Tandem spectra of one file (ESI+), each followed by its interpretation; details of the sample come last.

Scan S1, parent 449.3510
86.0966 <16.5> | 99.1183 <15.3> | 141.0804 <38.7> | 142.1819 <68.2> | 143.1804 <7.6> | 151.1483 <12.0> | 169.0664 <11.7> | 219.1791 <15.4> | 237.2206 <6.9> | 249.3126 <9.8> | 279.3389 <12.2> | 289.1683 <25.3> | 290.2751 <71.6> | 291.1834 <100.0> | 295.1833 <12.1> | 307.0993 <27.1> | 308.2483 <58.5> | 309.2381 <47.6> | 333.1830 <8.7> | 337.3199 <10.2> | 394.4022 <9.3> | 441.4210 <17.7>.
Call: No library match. Formula: undetermined. Small ions: 151.1483 C11H19+, 86.0966 C5H12N+. Possible markers: 86.0966 (leucine or isoleucine immonium). Retention time: 2655 s.

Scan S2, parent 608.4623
183.9890 <19.9> | 563.3557 <13.4> | 590.4527 <100.0> [C32H65NO6P+] | 591.3365 <2.4>.
Call: A weak lead: LPC 24:0, C32H66NO7P, [M+H]+. Retention time: 2587 s.

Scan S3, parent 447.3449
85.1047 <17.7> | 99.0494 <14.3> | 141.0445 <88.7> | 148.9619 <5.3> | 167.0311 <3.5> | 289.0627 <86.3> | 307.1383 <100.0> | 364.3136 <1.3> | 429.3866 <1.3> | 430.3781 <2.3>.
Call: Tentative composition C28H47O4+. A better scan would help confirm this. Some main peaks are unassigned, so the spectrum may be mixed. Retention time: 2615 s.

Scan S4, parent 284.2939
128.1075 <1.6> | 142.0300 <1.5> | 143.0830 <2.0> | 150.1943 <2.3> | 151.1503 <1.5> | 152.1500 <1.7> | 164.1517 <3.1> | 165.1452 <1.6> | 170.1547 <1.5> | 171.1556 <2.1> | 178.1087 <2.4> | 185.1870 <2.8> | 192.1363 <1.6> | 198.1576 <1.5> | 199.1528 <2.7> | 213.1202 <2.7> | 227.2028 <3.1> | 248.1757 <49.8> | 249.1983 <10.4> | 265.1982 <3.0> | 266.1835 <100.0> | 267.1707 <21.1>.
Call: Tentative composition C18H38NO+. Some main peaks are unassigned, so the spectrum may be mixed. Retention time: 2567 s.

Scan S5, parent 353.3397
95.0865 <3.5> | 123.0861 <4.0> | 151.1530 <5.9> | 151.9281 <4.6> | 177.0787 <6.5> | 193.2423 <4.4> | 219.2721 <3.3> | 235.0835 <3.9> | 237.2661 <2.9> | 239.2710 <5.5> | 243.1931 <4.4> | 261.1824 <3.0> | 265.2358 <11.0> | 267.1633 <3.1> | 281.2604 <5.0> | 283.3317 <5.8> | 285.2778 <100.0> [C18H37O2+] | 297.2692 <3.2> | 299.8411 <3.3> | 318.2842 <4.0> | 335.1660 <47.7> | 335.9781 <3.3>.
Call: Tentative composition C23H45O2+. Retention time: 2555 s.

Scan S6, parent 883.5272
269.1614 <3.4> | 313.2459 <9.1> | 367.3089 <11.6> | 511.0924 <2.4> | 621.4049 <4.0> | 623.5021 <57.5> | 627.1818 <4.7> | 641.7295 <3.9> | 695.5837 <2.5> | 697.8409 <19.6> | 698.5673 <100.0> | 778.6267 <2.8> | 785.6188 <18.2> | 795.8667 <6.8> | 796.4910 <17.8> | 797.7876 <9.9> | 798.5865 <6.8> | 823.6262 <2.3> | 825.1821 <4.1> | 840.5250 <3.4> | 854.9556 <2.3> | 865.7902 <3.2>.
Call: Tentative composition C47H80O13P+. Retention time: 2610 s.

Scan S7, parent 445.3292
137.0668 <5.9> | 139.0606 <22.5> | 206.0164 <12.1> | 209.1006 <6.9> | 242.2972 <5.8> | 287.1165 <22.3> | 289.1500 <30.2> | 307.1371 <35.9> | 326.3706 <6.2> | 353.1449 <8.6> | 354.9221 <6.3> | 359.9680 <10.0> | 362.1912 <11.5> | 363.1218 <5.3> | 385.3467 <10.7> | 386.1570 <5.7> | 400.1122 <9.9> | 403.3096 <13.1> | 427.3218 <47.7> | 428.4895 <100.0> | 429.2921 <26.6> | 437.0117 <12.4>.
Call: Tentative composition C28H45O4+. Some main peaks are unassigned, so the spectrum may be mixed. Retention time: 2556 s.

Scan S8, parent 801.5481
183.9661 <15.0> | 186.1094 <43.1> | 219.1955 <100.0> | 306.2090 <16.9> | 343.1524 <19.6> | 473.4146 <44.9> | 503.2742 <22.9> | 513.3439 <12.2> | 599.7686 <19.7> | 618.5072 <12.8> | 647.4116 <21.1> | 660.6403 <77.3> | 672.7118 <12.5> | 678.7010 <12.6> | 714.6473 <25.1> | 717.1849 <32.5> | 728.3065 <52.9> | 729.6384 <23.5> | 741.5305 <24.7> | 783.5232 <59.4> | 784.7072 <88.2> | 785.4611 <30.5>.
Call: Tentative composition C48H73N4O6+. This ion alone may not settle the call. Retention time: 2616 s.

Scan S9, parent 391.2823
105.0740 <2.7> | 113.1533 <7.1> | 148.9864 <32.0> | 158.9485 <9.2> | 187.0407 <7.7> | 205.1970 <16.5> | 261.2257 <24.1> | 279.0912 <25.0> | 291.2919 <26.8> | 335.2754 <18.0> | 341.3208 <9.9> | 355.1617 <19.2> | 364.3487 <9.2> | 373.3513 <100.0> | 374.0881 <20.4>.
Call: Tentative composition C24H39O4+. A better scan would help confirm this. Some main peaks are unassigned, so the spectrum may be mixed. Retention time: 2662 s.

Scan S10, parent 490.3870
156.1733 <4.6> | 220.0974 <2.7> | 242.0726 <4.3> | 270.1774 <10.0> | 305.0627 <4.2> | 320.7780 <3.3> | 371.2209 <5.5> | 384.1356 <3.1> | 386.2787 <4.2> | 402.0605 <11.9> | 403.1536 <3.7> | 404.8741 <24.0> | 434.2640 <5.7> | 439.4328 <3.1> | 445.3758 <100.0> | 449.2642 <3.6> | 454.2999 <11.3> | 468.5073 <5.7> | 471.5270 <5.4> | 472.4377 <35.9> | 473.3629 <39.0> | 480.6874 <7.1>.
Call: Tentative composition C30H52NO4+. Some main peaks are unassigned, so the spectrum may be mixed. Retention time: 2565 s.

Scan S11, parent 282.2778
95.0853 <11.2> [C7H11+] | 97.0646 <4.6> [C6H9O+] | 97.1010 <16.2> [C7H13+] | 100.0755 <7.2> [C5H10NO+] | 109.1009 <9.7> [C8H13+] | 111.0802 <6.3> [C7H11O+] | 111.1166 <11.4> [C8H15+] | 114.0910 <12.9> [C6H12NO+] | 121.1009 <9.2> [C9H13+] | 123.1165 <5.6> [C9H15+] | 125.0957 <5.4> [C8H13O+] | 128.1066 <10.3> [C7H14NO+] | 135.1164 <14.2> [C10H15+] | 139.1113 <5.0> [C9H15O+] | 142.1222 <6.9> [C8H16NO+] | 149.1320 <12.2> [C11H17+] | 156.1378 <5.6> [C9H18NO+] | 163.1477 <8.3> | 177.1633 <5.8> | 247.2412 <39.4> [C18H31+] | 265.2518 <35.3> [C18H33O+] | 282.2784 <100.0> [C18H36NO+ precursor].
Call: A weak lead: FA 18:1 amide, C18H35NO, [M+H]+. Retention time: 2551 s.

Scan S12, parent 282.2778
95.0854 <10.6> [C7H11+] | 97.1010 <16.6> [C7H13+] | 100.0755 <7.5> [C5H10NO+] | 109.1009 <8.8> [C8H13+] | 111.0803 <5.9> [C7H11O+] | 111.1166 <11.3> [C8H15+] | 114.0911 <12.5> [C6H12NO+] | 121.1009 <8.9> [C9H13+] | 123.1165 <5.4> [C9H15+] | 125.0958 <5.5> [C8H13O+] | 128.1067 <9.5> [C7H14NO+] | 135.1165 <13.6> [C10H15+] | 139.1114 <4.8> [C9H15O+] | 142.1222 <7.7> [C8H16NO+] | 149.1321 <11.8> [C11H17+] | 156.1379 <5.4> [C9H18NO+] | 163.1476 <8.4> | 170.1534 <4.6> [C10H20NO+] | 177.1633 <5.7> | 247.2413 <39.4> [C18H31+] | 265.2519 <33.0> [C18H33O+] | 282.2784 <100.0> [C18H36NO+ precursor].
Call: A weak lead: FA 18:1 amide, C18H35NO, [M+H]+. Retention time: 2615 s.

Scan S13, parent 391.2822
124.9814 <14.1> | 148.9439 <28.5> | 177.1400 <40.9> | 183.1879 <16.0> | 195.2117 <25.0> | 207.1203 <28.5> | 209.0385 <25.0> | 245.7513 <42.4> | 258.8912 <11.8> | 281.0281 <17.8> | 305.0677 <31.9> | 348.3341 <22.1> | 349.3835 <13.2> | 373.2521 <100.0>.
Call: Ion formula C24H39O4+; adduct and structure open. A better scan would help confirm this. Retention time: 2599 s.

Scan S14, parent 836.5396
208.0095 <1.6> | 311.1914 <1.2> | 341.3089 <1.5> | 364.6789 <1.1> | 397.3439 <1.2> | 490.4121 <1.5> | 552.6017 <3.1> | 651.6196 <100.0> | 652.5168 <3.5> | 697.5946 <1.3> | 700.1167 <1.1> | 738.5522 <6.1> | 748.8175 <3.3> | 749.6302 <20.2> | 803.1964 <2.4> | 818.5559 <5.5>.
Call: Tentative composition C46H79NO10P+. A better scan would help confirm this. Some main peaks are unassigned, so the spectrum may be mixed. Retention time: 2569 s.

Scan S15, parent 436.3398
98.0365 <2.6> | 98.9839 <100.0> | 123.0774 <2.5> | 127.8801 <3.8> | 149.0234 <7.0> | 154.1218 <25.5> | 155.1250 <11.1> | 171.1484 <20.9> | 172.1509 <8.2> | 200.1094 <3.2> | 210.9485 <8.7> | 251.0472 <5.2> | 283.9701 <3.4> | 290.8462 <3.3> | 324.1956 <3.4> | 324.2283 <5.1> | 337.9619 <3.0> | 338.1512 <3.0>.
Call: Ion formula C26H46NO4+; adduct and structure open. A better scan would help confirm this. Some main peaks are unassigned, so the spectrum may be mixed. Retention time: 2636 s.

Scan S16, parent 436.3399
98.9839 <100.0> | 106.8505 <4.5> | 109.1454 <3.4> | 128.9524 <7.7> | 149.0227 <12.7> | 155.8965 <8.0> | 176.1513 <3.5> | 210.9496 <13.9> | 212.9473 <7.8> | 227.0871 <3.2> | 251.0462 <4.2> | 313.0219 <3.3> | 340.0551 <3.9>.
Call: Tentative composition C26H46NO4+. Some main peaks are unassigned, so the spectrum may be mixed. Retention time: 2559 s.

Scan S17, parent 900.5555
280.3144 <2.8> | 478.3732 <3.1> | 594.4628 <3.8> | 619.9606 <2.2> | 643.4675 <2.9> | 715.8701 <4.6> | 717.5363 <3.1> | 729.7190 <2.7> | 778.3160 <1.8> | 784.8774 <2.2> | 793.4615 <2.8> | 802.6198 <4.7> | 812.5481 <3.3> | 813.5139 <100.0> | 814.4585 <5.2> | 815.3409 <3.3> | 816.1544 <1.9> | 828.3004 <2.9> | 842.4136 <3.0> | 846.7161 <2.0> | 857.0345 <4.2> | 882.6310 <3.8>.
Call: Tentative composition C47H83NO13P+. This ion alone may not settle the call. Retention time: 2572 s.

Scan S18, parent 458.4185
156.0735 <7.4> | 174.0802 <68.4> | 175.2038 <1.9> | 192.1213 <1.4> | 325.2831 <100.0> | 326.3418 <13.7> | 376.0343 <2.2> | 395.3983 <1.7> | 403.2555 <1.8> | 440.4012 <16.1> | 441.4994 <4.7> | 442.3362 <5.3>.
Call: Ion formula C27H56NO4+; adduct and structure open. A better scan would help confirm this. Some main peaks are unassigned, so the spectrum may be mixed. Retention time: 2588 s.

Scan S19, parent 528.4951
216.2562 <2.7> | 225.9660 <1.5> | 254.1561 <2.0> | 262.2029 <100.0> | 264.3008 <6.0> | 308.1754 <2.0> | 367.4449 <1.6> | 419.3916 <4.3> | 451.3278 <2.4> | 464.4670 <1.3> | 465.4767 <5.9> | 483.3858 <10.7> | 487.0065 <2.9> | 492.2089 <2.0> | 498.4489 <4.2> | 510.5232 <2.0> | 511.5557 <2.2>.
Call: Ion formula C32H66NO4+; adduct and structure open. A better scan would help confirm this. Retention time: 2626 s.

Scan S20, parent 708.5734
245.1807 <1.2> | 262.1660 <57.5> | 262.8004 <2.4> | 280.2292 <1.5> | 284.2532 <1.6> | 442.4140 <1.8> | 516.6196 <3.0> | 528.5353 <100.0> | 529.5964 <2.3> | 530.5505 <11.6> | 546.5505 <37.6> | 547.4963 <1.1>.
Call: Ion formula C42H78NO7+; adduct and structure open. A better scan would help confirm this. Retention time: 2620 s.

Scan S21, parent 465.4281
95.0853 <86.0> [C7H11+] | 97.1009 <100.0> [C7H13+] | 107.0853 <9.7> [C8H11+] | 109.1009 <67.1> [C8H13+] | 111.1166 <66.4> [C8H15+] | 121.1008 <23.3> [C9H13+] | 123.1164 <44.4> [C9H15+] | 125.1321 <18.7> [C9H17+] | 135.1164 <27.0> [C10H15+] | 137.1320 <21.2> [C10H17+] | 139.1112 <11.8> [C9H15O+] | 141.1268 <10.8> [C9H17O+] | 149.1320 <18.9> [C11H17+] | 151.1477 <13.3> [C11H19+] | 155.1422 <9.5> [C10H19O+] | 163.1475 <13.7> [C12H19+] | 169.1581 <9.8> [C11H21O+] | 347.3662 <11.7> [C25H47+] | 357.3503 <13.7> | 365.3759 <12.9> [C25H49O+] | 375.3607 <29.4> [C26H47O+] | 393.3710 <12.8> [C26H49O2+].
Call: Tentative composition C30H57O3+. Retention time: 2595 s.

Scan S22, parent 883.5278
293.2912 <2.5> | 311.3408 <3.7> | 312.1318 <1.3> | 313.3782 <6.0> | 314.2565 <4.5> | 367.3298 <7.2> | 368.3091 <7.5> | 385.2792 <1.7> | 406.0904 <1.4> | 538.1693 <1.2> | 556.2184 <1.3> | 623.5094 <17.8> [C34H71O9+] | 624.5034 <100.0> | 625.3412 <2.5> | 642.7053 <4.4> | 697.3827 <1.2> | 698.6321 <1.5> | 699.6172 <13.1> | 786.5787 <1.5> | 797.5773 <17.3> | 798.5928 <1.2> | 866.5325 <4.5>.
Call: A weak lead: PI 38:6, C47H79O13P, [M+H]+. Retention time: 2578 s.

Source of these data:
Species: Mus musculus
Acquired on: LTQ Orbitrap Velos
Sample: method: LC-MS/MS lipidomics, positive mode, C18 150 mm; strain: C57BL/6J; time: 4 days; material: brain cortex; treatment: mock (PBS); extract: MPLEx chloroform/methanol, lipid phase
Title: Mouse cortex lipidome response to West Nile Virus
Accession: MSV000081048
